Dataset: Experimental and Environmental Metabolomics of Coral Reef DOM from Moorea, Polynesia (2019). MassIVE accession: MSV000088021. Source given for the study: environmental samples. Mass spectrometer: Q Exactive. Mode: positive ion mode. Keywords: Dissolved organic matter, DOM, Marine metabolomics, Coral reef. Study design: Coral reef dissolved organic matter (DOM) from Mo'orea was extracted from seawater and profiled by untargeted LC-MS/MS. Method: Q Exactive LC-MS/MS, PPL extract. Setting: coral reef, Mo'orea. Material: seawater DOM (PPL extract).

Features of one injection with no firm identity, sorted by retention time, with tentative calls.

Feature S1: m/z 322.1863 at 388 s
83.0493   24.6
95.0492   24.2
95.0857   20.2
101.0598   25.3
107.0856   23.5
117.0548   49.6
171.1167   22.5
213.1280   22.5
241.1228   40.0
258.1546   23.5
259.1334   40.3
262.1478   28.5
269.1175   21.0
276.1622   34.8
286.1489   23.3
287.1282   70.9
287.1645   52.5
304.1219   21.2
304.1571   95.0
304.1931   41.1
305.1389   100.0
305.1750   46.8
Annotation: Best ion formula, uncertain: C14H28NO7+. A better scan would help confirm this. Much of the strong signal is not assigned to this ion.

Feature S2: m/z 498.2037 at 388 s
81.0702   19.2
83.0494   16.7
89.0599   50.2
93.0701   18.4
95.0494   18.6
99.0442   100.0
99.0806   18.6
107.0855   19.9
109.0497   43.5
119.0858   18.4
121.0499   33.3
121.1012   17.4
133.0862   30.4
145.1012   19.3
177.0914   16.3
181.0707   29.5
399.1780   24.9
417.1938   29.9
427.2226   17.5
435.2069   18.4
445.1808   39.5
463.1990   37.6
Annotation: Small ions: 145.1012 C11H13+, 133.0862 C6H13O3+, 121.0499 C4H9O4+, 109.0497 C3H9O4+, 107.0855 C8H11+, 99.0442 C5H7O2+, 89.0599 C4H9O2+, 81.0702 C6H9+. Commonly read as 133.0862 (polyethylene glycol unit), 89.0599 (polyethylene glycol unit), though other structures fit. No confident formula. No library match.

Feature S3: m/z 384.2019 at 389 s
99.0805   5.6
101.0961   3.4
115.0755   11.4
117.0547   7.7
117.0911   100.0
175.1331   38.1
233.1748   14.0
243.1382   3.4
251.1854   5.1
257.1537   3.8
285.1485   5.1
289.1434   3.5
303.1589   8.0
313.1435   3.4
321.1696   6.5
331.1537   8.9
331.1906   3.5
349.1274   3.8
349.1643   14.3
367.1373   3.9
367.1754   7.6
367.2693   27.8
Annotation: Mass differences fit H2O + NH3 to 349.1643. Ion C19H30NO7+, likely [M+NH4]+ of C19H26O7; structure open.

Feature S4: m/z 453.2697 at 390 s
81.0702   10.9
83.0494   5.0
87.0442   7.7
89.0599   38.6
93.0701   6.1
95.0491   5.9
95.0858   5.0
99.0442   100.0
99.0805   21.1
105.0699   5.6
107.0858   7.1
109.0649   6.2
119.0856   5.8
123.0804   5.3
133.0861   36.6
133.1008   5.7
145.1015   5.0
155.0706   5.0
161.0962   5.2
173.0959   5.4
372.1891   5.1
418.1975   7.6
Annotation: Best ion formula, uncertain: C21H41O10+. This ion alone may not settle the call.

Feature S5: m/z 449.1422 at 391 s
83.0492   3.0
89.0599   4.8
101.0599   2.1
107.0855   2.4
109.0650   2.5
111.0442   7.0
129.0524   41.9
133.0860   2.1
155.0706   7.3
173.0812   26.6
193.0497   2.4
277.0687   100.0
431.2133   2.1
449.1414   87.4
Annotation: Ion C20H26NaO10+, likely [M+Na]+ of C20H26O10; structure open.

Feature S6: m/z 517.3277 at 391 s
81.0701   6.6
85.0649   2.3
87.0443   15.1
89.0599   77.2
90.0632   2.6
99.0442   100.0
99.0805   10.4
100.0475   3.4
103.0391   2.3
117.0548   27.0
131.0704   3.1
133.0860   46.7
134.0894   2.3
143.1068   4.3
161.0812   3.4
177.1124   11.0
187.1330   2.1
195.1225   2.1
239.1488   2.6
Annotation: Small ions: 133.0860 C6H13O3+, 117.0548 C5H9O3+, 99.0805 C6H11O+, 99.0442 C5H7O2+, 89.0599 C4H9O2+, 87.0443 C4H7O2+, 81.0701 C6H9+. Commonly read as 133.0860 (polyethylene glycol unit), 89.0599 (polyethylene glycol unit), though other structures fit. No confident formula. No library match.

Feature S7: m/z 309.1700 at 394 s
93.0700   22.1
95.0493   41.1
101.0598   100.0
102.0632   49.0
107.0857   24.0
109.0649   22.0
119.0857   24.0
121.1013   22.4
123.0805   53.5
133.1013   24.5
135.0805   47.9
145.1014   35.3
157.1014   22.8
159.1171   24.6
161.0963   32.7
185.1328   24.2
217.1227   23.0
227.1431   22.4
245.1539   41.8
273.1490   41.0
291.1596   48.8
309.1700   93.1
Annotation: Mass differences fit H2O to 291.1596, 2 H2O to 273.1490, CH2O2 + H2O to 245.1539. Ion C17H25O5+, likely [M+H]+ of C17H24O5; structure open.

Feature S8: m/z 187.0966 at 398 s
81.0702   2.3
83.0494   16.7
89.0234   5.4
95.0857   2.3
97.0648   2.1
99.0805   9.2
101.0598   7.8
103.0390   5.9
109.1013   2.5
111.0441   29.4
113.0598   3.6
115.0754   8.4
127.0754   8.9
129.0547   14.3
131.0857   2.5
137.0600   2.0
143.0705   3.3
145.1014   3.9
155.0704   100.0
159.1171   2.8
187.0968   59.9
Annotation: Mass differences fit CH4O to 155.0704. Ion C9H15O4+, likely [M+H]+ of C9H14O4; structure open.

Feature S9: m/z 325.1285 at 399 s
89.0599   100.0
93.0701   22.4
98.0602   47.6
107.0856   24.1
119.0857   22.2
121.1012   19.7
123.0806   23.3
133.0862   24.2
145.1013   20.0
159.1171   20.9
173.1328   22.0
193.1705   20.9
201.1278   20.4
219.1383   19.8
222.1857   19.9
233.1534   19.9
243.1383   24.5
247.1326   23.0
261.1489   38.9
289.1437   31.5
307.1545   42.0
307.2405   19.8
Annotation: Ion C16H21O7+, likely [M+H]+ of C16H20O7; structure open.

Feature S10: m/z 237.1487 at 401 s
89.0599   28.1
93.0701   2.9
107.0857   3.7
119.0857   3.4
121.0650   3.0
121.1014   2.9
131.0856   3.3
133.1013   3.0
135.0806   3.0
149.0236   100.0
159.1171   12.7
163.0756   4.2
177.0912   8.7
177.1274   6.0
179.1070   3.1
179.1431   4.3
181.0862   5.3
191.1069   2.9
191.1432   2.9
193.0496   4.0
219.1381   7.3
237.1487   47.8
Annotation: Ion C14H21O3+, likely [M+H]+ of C14H20O3; structure open. Much of the strong signal is not assigned to this ion.

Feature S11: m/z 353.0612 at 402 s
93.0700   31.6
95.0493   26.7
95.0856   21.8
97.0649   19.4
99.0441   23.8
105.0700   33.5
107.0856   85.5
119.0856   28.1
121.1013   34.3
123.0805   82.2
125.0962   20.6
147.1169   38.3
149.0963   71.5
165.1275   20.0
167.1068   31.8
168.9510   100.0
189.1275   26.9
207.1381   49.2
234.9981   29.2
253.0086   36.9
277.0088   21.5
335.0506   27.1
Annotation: Mass differences fit H2O to 335.0506. Small ions: 149.0963 C10H13O+, 147.1169 C11H15+, 123.0805 C8H11O+, 121.1013 C9H13+, 119.0856 C9H11+, 107.0856 C8H11+, 105.0700 C8H9+, 93.0700 C7H9+. Candidate ion formulas, none certain: C18H18KO3S+, score 0.09. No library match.

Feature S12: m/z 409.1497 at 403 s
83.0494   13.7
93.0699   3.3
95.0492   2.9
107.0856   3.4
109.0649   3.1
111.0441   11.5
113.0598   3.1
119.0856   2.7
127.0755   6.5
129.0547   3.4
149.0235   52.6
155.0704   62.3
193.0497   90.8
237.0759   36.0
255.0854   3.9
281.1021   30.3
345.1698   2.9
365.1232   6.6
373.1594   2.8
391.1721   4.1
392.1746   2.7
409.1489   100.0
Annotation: [M+H]+ of C20H24O9; a weak lead is O=C1CCCCC(=O)OCCOC(=O)c2ccccc2C(=O)OCCOCCO1 or something close to it. Class: Carboxylic acids and derivatives.
Possible structures for C20H24O9 [M+H]+ (probability): O=C1CCCCC(=O)OCCOC(=O)c2ccccc2C(=O)OCCOCCO1 9%; O=C1CCCCC(=O)OCCOC(=O)c2cccc(c2)C(=O)OCCOCCO1 9%; something else 82%

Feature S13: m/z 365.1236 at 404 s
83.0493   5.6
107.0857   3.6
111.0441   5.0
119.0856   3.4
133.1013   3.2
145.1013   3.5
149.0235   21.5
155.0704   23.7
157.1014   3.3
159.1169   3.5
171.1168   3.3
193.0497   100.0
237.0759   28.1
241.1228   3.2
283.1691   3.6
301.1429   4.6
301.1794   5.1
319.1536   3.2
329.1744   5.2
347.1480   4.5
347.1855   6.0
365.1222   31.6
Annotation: [M+H]+ of C18H20O8; a weak lead is O=C1CCCCC(=O)OCCOC(=O)c2cccc(c2)C(=O)OCCO1 or something close to it.
Possible structures for C18H20O8 [M+H]+ (probability): O=C1CCCCC(=O)OCCOC(=O)c2cccc(c2)C(=O)OCCO1 28%; O=C1CCCCC(=O)OCCOC(=O)c2ccccc2C(=O)OCCO1 (in silico) 4%; something else 68%

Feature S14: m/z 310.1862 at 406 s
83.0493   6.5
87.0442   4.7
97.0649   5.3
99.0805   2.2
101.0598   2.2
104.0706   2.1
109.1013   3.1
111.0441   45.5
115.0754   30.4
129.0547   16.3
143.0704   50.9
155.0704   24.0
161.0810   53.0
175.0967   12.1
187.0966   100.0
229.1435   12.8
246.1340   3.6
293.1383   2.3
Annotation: Ion C13H28NO7+, likely [M+NH4]+ of C13H24O7; structure open.
Possible structures for C13H24O7 [M+NH4]+ (probability): COC(=O)CCCCC(=O)OCCOCCOCCO (in silico) 12%; O=C(O)CCCCCC(=O)OCCOCCOCCO (in silico) 4%; something else 84%

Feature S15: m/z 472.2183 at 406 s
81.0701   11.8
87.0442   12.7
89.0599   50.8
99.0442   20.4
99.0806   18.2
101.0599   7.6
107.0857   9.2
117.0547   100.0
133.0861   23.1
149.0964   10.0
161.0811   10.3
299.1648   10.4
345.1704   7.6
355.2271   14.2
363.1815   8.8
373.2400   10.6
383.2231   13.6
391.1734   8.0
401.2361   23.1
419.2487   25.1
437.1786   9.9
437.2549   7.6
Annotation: Ion C22H34NO10+, likely [M+NH4]+ of C22H30O10; structure open.

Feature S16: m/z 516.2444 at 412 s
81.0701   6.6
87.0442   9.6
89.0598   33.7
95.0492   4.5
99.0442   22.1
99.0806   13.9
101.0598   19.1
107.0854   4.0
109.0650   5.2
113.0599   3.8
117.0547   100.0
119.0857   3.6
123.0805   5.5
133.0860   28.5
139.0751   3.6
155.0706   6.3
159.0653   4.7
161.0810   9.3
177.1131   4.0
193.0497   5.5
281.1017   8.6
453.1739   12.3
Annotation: Ion C24H38NO11+, likely [M+NH4]+ of C24H34O11; structure open.

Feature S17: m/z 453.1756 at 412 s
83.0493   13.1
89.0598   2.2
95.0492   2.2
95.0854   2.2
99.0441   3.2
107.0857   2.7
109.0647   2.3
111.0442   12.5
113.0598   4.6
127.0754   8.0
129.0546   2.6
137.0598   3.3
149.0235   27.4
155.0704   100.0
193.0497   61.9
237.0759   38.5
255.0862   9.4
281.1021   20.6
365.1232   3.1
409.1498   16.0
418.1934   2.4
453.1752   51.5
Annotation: [M+H]+ of C22H28O10; a weak lead is O=C1CCCCC(=O)OCCOCCOC(=O)c2cccc(c2)C(=O)OCCOCCO1 or something close to it. Class: Carboxylic acids and derivatives.
Possible structures for C22H28O10 [M+H]+ (probability): O=C1CCCCC(=O)OCCOCCOC(=O)c2ccccc2C(=O)OCCOCCO1 30%; O=C1CCCCC(=O)OCCOCCOC(=O)c2cccc(c2)C(=O)OCCOCCO1 23%; O=C1CCCCC(=O)OCCOCCOC(=O)c2ccc(cc2)C(=O)OCCOCCO1 (in silico) 3%; something else 44%

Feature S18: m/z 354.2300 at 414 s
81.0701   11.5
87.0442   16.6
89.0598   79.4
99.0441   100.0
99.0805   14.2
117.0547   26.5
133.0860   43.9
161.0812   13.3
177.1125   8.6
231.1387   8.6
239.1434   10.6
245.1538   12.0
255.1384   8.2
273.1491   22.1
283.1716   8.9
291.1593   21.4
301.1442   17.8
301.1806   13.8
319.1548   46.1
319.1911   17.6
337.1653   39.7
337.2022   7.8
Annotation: Likely calcium adduct ion: CaC16H37NO3Na+.

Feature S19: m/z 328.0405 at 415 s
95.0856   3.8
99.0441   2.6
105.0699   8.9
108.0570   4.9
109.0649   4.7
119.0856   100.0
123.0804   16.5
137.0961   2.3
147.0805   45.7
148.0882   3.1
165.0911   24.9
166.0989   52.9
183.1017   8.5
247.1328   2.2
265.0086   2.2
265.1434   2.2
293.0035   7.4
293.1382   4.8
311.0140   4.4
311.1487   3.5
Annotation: Small ions: 123.0804 C8H11O+, 119.0856 C9H11+, 105.0699 C8H9+. Candidate ion formulas, none certain: C14H15ClNO4S+, score 0.37. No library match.

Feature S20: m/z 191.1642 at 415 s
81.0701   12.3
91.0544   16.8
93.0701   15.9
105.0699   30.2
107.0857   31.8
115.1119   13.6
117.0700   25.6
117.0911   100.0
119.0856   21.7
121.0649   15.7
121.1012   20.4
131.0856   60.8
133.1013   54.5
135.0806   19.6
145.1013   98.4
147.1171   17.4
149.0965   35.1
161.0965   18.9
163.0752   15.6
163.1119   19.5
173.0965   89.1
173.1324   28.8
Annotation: Ion C10H23O3+, likely [M+H]+ of C10H22O3; structure open. Much of the strong signal is not assigned to this ion.

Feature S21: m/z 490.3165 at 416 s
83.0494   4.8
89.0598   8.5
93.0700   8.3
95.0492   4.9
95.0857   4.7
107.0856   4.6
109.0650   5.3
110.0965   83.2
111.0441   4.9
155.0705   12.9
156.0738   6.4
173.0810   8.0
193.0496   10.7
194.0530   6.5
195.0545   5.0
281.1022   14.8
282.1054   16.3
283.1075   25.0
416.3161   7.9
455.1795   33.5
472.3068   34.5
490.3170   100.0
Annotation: Mass differences fit H2O to 472.3068. Ion formula C28H44NO6+; adduct and structure open. A better scan would help confirm this.
Possible structures for C28H43NO6 [M+H]+ (probability): Borrelidin, CC1CC(C)CC(C)C(O)C(C#N)=CC=CCC(C2CCCC2C(=O)O)OC(=O)CC(O)C(C)C1 11%; something else 89%

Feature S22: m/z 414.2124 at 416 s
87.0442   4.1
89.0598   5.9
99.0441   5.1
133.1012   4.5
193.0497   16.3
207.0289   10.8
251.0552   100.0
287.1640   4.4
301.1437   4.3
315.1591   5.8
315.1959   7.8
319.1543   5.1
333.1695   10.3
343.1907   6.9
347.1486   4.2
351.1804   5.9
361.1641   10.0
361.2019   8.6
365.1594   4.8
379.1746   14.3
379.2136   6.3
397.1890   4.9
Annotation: Mass differences fit H2O + NH3 to 379.1746. Ion C20H32NO8+, likely [M+NH4]+ of C20H28O8; structure open. Much of the strong signal is not assigned to this ion.
